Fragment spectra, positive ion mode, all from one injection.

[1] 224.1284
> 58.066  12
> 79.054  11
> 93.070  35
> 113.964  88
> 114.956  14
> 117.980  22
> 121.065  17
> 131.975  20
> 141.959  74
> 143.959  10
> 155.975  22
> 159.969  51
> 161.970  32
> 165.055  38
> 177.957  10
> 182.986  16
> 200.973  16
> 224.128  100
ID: Ion formula probably C12H18NO3+. This spectrum alone may not be enough to confirm it. Much of the strong signal is not assigned to this ion. tR 352 s.

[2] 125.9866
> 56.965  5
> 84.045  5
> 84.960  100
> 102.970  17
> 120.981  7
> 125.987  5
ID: Likely calcium adduct ion: CaC3H4NO2+. tR 351 s.

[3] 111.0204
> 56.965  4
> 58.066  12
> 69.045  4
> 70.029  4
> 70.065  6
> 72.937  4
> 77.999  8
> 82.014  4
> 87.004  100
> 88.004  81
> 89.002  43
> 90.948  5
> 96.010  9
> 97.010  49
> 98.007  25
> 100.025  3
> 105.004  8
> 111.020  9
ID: No formula scored well. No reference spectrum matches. tR 359 s.

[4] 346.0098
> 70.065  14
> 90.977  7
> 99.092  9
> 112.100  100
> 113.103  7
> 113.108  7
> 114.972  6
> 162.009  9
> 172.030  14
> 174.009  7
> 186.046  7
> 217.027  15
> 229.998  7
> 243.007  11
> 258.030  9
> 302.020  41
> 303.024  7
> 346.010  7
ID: Mass differences fit CO2 to 302.020. Low-mass fragments fit 113.108 C6H13N2+, 99.092 C5H11N2+, 70.065 C4H8N+. No formula scored well. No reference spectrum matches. tR 351 s.

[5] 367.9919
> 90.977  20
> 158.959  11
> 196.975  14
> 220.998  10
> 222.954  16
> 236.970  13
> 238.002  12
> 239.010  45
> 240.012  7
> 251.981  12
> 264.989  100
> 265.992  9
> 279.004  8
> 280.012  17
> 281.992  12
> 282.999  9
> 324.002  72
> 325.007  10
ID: Reads as metal adduct ion. A better scan would help confirm this. tR 350 s.

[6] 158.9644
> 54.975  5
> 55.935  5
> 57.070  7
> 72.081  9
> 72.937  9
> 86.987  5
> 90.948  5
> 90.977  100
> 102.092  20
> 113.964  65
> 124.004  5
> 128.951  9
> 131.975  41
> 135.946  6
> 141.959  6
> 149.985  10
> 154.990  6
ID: Reads as inorganic or metal-containing ion. tR 355 s.

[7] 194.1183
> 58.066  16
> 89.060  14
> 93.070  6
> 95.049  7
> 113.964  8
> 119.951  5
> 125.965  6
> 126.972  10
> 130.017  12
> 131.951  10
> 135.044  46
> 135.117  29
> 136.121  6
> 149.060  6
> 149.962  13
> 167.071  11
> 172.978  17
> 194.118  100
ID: Ion formula probably C11H16NO2+. tR 355 s.
Candidates, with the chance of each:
(3-carboxyphenyl)methyl-trimethylazanium, C[N+](C)(C)Cc1cccc(C(=O)O)c1 as [M]+ (34%)
(4-carboxyphenyl)methyl-trimethylazanium, C[N+](C)(C)Cc1ccc(C(=O)O)cc1 as [M]+ (12%)
1,3-Benzodioxolylbutanamine, CCC(N)Cc1ccc2c(c1)OCO2 as [M+H]+ (5%)
something else (49%)
Fragment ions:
58.066 C3H8N+
93.070 C7H9+
95.049 C6H7O+ (loss of C5H9NO)
135.044 C8H7O2+ (loss of C3H9N)
135.117 C10H15+ (loss of CHNO2)
149.060 C9H9O2+ (loss of C2H7N)
194.118 C11H16NO2+ precursor

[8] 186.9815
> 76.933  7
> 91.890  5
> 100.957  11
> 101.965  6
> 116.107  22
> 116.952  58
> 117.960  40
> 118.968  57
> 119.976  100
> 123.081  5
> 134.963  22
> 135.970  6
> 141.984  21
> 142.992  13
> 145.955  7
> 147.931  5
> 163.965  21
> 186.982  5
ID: Reads as inorganic or metal-containing ion. tR 361 s.

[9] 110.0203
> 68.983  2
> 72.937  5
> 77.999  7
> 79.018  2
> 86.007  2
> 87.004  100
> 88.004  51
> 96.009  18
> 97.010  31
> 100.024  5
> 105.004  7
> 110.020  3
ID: Likely magnesium adduct ion: MgC2H4N3O+. tR 360 s.

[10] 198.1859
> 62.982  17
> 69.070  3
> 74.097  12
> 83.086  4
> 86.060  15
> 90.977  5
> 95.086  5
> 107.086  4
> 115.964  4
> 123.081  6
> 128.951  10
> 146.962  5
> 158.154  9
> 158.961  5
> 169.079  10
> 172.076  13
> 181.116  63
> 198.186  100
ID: Ion formula probably C12H24NO+. This spectrum alone may not be enough to confirm it. tR 356 s.

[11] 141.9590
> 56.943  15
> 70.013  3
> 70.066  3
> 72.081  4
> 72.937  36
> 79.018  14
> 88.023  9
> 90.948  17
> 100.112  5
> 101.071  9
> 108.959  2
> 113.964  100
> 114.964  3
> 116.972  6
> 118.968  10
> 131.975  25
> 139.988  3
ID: Reads as inorganic or metal-containing ion. tR 357 s.

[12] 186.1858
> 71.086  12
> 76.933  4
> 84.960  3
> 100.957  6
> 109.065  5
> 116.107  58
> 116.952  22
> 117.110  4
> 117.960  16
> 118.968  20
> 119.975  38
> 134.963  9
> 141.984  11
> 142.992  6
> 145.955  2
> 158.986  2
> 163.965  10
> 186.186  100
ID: Ion C11H24NO+, likely [M+H]+ of C11H23NO; structure open. tR 358 s.

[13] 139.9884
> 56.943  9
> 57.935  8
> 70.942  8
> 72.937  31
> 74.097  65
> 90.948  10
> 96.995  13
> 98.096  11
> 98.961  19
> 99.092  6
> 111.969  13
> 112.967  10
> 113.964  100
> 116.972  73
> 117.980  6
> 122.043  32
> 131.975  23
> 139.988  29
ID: Reads as inorganic or metal-containing ion. tR 353 s.

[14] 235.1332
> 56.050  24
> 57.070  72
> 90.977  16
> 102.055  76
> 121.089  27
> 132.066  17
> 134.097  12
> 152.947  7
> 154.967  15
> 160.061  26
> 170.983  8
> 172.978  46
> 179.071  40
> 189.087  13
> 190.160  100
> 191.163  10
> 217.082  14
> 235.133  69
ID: Ion C14H19O3+, likely [M+H]+ of C14H18O3; structure open. Much of the strong signal is not assigned to this ion. tR 349 s.

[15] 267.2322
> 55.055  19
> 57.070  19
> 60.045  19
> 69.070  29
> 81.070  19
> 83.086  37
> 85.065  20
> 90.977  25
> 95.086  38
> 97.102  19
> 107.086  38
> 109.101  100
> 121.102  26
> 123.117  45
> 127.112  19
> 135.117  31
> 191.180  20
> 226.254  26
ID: Ion C17H31O2+, likely [M+H]+ of C17H30O2; structure open. tR 350 s.
Fragment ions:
55.055 C4H7+
57.070 C4H9+
69.070 C5H9+
81.070 C6H9+
83.086 C6H11+
85.065 C5H9O+
95.086 C7H11+
97.102 C7H13+
107.086 C8H11+
109.101 C8H13+
121.102 C9H13+
123.117 C9H15+
127.112 C8H15O+
135.117 C10H15+
191.180 C14H23+ (loss of C3H8O2)

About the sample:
Sample origin: Rattus norvegicus
Instrument: Q Exactive
Sample: sex: male
Project: Nicotine Feeding Response Metabolomics
